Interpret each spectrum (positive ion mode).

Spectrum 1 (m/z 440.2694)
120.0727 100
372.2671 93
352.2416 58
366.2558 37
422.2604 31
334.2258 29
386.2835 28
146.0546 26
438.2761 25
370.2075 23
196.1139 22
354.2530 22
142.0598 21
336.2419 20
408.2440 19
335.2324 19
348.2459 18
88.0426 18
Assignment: Precursor loses H2O to 422.2604, CH4O to 408.2440. It comes off at 1.8 min.

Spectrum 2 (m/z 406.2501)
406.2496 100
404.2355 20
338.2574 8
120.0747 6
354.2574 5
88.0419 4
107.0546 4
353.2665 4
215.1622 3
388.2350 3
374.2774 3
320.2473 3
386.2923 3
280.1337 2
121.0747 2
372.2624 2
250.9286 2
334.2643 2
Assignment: Precursor loses H2O to 388.2350, H2S to 372.2624, C3H2O3 to 320.2473. It comes off at 2.0 min.

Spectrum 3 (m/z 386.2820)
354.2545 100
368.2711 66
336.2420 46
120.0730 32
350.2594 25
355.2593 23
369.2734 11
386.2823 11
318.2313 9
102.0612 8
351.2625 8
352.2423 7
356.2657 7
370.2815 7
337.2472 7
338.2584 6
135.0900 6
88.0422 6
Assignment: Precursor loses H2O to 368.2711, CH4O to 354.2545, 2 H2O to 350.2594. Ranked ion formulas (unconfirmed): C23H36N3O2+ 0.67. The first would be C23H35N3O2 as [M+H]+. Assuming C23H36N3O2+: peaks explained: 368.2711 C23H34N3O+, 356.2657 C22H34N3O+, 354.2545 C22H32N3O+, 350.2594 C23H32N3+, 338.2584 C22H32N3+, 336.2420 C22H30N3+, 135.0900 C8H11N2+. It comes off at 2.4 min.

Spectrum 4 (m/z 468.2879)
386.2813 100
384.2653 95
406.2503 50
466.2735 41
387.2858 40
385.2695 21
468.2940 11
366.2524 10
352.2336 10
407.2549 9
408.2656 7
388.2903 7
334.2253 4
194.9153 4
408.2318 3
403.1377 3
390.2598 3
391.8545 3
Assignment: Ranked ion formulas (unconfirmed): C27H38N3O4+ 0.24. It comes off at 1.9 min.

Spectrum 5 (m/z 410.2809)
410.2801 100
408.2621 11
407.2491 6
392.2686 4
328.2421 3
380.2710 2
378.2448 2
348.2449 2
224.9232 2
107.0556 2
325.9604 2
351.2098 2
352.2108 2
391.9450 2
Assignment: Precursor loses H2O to 392.2686, CH2O to 380.2710. It comes off at 2.2 min.

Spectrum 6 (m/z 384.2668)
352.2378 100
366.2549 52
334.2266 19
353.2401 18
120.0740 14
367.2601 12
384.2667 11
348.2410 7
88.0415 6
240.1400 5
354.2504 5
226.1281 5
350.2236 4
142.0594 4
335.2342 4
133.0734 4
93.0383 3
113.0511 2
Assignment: Precursor loses H2O to 366.2549, CH4O to 352.2378. It comes off at 2.0 min.

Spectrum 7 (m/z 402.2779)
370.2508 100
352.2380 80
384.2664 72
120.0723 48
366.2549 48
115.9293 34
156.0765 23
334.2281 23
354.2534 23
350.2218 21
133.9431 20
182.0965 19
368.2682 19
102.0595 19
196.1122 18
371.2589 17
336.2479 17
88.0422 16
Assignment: Precursor loses H2O to 384.2664, CH4O to 370.2508, 2 H2O to 366.2549. Ranked ion formulas (unconfirmed): C21H41NO4P+ 0.27. It comes off at 2.2 min.

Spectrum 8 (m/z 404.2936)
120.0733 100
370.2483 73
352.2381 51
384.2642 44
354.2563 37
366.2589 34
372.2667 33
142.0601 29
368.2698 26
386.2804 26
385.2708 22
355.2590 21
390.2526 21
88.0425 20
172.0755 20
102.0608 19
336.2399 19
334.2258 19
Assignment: Precursor loses H2O to 386.2804, CH4O to 372.2667, 2 H2O to 368.2698. It comes off at 2.3 min.

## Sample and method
Organism: Cyanobacteria
Mass spectrometer: maXis
Run details: method: C18 reversed phase, ESI, maXis Q-TOF
Data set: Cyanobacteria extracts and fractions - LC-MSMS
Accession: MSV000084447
